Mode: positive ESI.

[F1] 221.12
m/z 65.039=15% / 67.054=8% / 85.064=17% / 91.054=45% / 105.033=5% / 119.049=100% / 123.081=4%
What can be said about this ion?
By mass alone: 85.064 C5H9O+. Formula: undetermined. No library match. Elutes at 3.7 min.

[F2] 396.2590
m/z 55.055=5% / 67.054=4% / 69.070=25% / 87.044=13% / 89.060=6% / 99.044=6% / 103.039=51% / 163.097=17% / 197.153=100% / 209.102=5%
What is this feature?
By mass alone: 163.097 C8H11N4+, 103.039 C4H7O3+, 99.044 C5H7O2+, 89.060 C4H9O2+, 87.044 C4H7O2+, 69.070 C5H9+. Formula: undetermined. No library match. Elutes at 4.4 min.

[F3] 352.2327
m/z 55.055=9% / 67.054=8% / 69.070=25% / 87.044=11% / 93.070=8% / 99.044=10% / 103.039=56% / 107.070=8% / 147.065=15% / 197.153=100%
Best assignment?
By mass alone: 147.065 C6H11O4+, 107.070 C4H11O3+, 103.039 C4H7O3+, 99.044 C5H7O2+, 93.070 C7H9+, 87.044 C4H7O2+, 69.070 C5H9+, 67.054 C5H7+. Formula: undetermined. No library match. Elutes at 4.4 min.

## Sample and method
Source: Homo sapiens
Mass spectrometer: Q Exactive
Preparation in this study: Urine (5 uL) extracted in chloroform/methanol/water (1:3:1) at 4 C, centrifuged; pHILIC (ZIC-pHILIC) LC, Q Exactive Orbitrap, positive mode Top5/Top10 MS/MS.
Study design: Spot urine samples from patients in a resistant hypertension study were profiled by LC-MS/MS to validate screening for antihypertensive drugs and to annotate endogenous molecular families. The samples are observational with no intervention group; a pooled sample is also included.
Clinical group: resistant hypertension patients
Smoking: NonSmoker
Material: urine
Extract: chloroform/methanol/water (1:3:1)
Method: pHILIC, Q Exactive, positive mode MS/MS
Project: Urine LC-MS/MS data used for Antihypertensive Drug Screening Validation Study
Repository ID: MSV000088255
